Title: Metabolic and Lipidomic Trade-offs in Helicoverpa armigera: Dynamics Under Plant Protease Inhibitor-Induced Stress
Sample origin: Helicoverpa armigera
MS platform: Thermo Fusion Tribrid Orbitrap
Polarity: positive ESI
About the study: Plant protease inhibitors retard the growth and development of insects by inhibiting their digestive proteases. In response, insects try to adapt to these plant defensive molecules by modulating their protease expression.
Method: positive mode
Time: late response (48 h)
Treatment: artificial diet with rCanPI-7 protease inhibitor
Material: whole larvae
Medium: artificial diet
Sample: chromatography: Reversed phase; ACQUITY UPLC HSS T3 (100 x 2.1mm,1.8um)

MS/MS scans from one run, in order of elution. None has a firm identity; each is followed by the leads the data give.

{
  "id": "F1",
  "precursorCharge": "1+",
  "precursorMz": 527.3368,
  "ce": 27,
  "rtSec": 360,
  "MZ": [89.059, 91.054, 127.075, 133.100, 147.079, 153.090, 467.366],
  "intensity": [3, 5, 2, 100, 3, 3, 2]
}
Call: Likely formula C32H46O6 ([M+H]+, ion C32H47O6+).
Assigned peaks: 133.100 C10H13+ | 91.054 C7H7+

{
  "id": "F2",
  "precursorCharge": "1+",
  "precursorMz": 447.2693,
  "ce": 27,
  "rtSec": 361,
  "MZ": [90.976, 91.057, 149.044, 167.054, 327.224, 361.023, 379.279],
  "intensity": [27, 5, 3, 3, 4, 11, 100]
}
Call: Ranked ion formulas (unconfirmed): C21H39N2O8+ (41% of fragment height).

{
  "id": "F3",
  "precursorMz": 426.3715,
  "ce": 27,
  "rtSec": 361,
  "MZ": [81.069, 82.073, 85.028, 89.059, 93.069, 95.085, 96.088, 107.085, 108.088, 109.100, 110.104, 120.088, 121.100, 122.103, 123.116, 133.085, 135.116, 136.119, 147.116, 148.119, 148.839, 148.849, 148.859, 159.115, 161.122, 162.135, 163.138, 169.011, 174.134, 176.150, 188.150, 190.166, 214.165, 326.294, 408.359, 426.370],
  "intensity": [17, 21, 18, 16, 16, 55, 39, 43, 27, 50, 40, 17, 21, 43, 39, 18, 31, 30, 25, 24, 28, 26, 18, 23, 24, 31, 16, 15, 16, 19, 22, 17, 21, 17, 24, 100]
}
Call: Precursor loses H2O to 408.359. Low-mass fragments fit 159.115 C12H15+, 147.116 C11H15+, 135.116 C10H15+, 133.085 C6H13O3+, 123.116 C9H15+, 121.100 C9H13+, 109.100 C8H13+, 107.085 C8H11+, 95.085 C7H11+, 93.069 C7H9+, 89.059 C4H9O2+, 85.028 C4H5O2+, 81.069 C6H9+.

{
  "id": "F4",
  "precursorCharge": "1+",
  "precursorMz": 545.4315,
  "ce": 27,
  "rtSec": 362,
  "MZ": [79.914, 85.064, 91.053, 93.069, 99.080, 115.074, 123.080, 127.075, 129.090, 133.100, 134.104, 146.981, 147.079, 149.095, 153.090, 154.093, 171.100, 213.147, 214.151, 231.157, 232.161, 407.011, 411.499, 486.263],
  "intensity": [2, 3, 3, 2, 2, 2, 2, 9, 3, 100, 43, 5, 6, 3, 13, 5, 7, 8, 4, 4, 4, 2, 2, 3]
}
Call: Ranked ion formulas (unconfirmed): C33H57N2O4+ (78% of fragment height). Under C33H57N2O4+: peaks explained: 231.157 C12H23O4+, 213.147 C12H21O3+, 171.100 C9H15O3+, 153.090 C9H13O2+, 147.079 C10H11O+, 133.100 C10H13+, 127.075 C7H11O2+.

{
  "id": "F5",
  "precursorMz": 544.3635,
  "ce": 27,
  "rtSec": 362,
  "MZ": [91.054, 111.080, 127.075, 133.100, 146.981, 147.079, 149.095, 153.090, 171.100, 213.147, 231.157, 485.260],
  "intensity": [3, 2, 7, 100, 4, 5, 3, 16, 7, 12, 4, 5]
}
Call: Best ion formula, uncertain: C32H50NO6+.
Assigned peaks: 231.157 C12H23O4+ | 213.147 C12H21O3+ | 171.100 C9H15O3+ | 153.090 C9H13O2+ | 147.079 C10H11O+ | 133.100 C10H13+ | 127.075 C7H11O2+

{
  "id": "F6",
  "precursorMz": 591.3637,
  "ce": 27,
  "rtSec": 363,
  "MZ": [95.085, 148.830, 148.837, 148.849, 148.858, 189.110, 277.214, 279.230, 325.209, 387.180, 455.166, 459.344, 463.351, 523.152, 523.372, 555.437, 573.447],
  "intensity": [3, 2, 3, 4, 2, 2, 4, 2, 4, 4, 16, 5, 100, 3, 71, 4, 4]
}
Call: Ranked ion formulas (unconfirmed): C32H51N2O8+ (66% of fragment height).

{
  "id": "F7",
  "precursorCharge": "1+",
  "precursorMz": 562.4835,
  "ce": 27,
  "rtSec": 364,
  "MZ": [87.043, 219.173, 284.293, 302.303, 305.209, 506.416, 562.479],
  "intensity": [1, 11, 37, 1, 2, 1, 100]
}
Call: Best ion formula, uncertain: C35H64NO4+. This scan alone may not settle the call.
Assigned peaks: 562.479 C35H64NO4+ (precursor) | 305.209 C19H29O3+ | 284.293 C18H38NO+ | 219.173 C15H23O+

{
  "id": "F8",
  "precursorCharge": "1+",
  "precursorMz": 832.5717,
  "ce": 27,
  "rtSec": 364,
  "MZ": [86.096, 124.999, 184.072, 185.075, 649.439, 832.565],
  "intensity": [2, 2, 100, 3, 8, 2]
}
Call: Likely formula C44H82NO11P ([M+H]+, ion C44H83NO11P+).
Assigned peaks: 832.565 C44H83NO11P+ (precursor) | 649.439 C34H66O9P+ | 184.072 C5H15NO4P+

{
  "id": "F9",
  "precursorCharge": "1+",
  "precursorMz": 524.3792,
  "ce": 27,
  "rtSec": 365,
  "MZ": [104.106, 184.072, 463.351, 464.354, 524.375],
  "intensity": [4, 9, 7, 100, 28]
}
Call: The ion is C32H52NaO4+. What was isolated is the M+1 isotope of that ion.

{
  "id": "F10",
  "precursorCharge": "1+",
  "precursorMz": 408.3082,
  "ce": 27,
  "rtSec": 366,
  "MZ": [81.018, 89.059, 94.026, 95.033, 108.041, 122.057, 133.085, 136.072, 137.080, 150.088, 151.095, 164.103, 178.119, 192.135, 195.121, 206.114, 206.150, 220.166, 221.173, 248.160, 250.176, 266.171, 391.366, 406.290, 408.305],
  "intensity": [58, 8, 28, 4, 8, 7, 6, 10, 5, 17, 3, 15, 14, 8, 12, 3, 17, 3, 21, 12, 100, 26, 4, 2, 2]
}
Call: Ranked ion formulas (unconfirmed): C22H43NNaO4+ (97% of fragment height). If right, neutral C22H43NO4, [M+Na]+. Under C22H43NNaO4+: fragments: 266.171 C13H25NNaO3+, 250.176 C13H25NNaO2+, 248.160 C13H23NNaO2+, 221.173 C11H25O4+, 206.150 C11H21NNaO+, 192.135 C10H19NNaO+, 178.119 C9H17NNaO+, 164.103 C8H15NNaO+, 150.088 C7H13NNaO+, 137.080 C5H13O4+, 136.072 C6H11NNaO+, 122.057 C5H9NNaO+, 108.041 C4H7NNaO+, 95.033 C2H7O4+, 94.026 C3H5NNaO+, 81.018 CH5O4+.

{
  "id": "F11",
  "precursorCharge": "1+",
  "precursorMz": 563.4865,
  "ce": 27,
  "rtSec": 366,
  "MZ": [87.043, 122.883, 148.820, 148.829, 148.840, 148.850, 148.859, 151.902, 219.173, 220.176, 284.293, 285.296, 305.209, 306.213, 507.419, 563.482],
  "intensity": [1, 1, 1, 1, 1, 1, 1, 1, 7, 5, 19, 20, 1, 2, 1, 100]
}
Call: Best ion formula, uncertain: C35H64NO4+. What was isolated is the M+1 isotope of that ion.

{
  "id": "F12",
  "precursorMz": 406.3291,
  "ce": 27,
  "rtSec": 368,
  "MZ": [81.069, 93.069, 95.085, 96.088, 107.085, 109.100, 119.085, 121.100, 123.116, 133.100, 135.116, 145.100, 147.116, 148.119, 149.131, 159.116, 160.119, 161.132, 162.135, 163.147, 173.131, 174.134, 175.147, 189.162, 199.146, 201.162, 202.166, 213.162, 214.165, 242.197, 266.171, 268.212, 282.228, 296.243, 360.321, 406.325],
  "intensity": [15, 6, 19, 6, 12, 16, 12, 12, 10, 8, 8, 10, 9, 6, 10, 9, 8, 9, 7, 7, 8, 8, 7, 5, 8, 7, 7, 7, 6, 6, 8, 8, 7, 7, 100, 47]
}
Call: Likely formula C23H45NO3 ([M+Na]+, ion C23H45NNaO3+). Another ion of the same compound would help confirm this. The spectrum may be mixed.
Assigned peaks: 406.325 C23H45NNaO3+ (precursor) | 360.321 C22H43NNaO+ | 266.171 C13H25NNaO3+ | 213.162 C16H21+ | 201.162 C15H21+ | 199.146 C15H19+ | 189.162 C14H21+ | 175.147 C13H19+ | 173.131 C13H17+ | 163.147 C12H19+ | 161.132 C12H17+ | 159.116 C12H15+ | 149.131 C11H17+ | 147.116 C11H15+ | 145.100 C11H13+ | 135.116 C10H15+ | 133.100 C10H13+ | 123.116 C9H15+ | 121.100 C9H13+ | 119.085 C9H11+ | 109.100 C8H13+ | 107.085 C8H11+ | 95.085 C7H11+ | 93.069 C7H9+ | 81.069 C6H9+

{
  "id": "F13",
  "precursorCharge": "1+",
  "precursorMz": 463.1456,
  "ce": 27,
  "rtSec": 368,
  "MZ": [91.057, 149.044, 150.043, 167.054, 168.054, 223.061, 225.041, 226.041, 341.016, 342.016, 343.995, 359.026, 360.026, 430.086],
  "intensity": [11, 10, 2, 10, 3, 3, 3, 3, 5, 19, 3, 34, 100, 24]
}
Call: Likely siloxane background ion.

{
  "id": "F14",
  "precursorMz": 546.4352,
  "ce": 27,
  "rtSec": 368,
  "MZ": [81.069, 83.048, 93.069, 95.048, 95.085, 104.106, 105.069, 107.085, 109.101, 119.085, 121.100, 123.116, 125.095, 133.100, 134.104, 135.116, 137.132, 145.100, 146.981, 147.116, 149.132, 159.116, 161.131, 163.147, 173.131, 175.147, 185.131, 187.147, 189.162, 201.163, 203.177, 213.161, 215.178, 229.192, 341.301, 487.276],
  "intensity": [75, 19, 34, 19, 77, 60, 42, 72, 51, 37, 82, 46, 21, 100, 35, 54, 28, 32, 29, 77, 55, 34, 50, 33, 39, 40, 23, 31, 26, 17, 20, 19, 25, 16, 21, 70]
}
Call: Ranked ion formulas (unconfirmed): C30H60NO7+ (90% of fragment height). Under C30H60NO7+: fragments: 215.178 C16H23+, 201.163 C15H21+, 189.162 C14H21+, 187.147 C14H19+, 185.131 C14H17+, 175.147 C13H19+, 173.131 C13H17+, 163.147 C12H19+, 161.131 C12H17+, 159.116 C12H15+, 149.132 C11H17+, 147.116 C11H15+, 145.100 C11H13+, 137.132 C10H17+, 135.116 C10H15+, 133.100 C10H13+, 125.095 C8H13O+, 123.116 C9H15+, 121.100 C9H13+, 119.085 C9H11+, 109.101 C8H13+, 107.085 C8H11+, 105.069 C8H9+, 95.085 C7H11+, 95.048 C6H7O+, 93.069 C7H9+, 83.048 C5H7O+, 81.069 C6H9+. The spectrum may be mixed.

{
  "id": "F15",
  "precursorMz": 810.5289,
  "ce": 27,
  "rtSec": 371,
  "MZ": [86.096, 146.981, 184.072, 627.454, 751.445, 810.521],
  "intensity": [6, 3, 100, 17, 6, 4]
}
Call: Likely formula C44H76NO10P ([M+H]+, ion C44H77NO10P+).
Chance of each structure: CCCCCCCCCCCCCCCC(=O)OCC(COP(=O)([O-])OCC[N+](C)(C)C)OC(=O)CCCC=CCC1C=CC(=O)C1=CC1OC1CCCCC as [M+H]+ (4%) | CCCCCC=CC=CC(=O)CCCCCCCC(=O)OC(COC(=O)CCCCCCCCc1oc(CCC)c(C)c1C)COP(=O)(O)OCC[N+](C)(C)C as [M+H]+ (3%) | CCC=CCC(O)C=CC=CCCCCCCCC(=O)OC(COC(=O)CCCCCCCCc1oc(CCC)c(C)c1C)COP(=O)(O)OCC[N+](C)(C)C as [M+H]+ (3%) | CCC=CCC(O)C=CC=CCCCCCCCC(=O)OCC(COP(=O)(O)OCC[N+](C)(C)C)OC(=O)CCCCCCCCc1oc(CCC)c(C)c1C as [M+H]+ (3%) | not listed (87%)
Assigned peaks: 810.521 C44H77NO10P+ (precursor) | 627.454 C32H68O9P+ | 184.072 C5H15NO4P+ | 86.096 C5H12N+

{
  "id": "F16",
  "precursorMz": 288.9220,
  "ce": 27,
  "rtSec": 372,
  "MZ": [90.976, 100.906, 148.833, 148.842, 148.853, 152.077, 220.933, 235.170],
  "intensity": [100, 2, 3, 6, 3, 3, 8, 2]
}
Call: Likely inorganic or metal-containing ion.
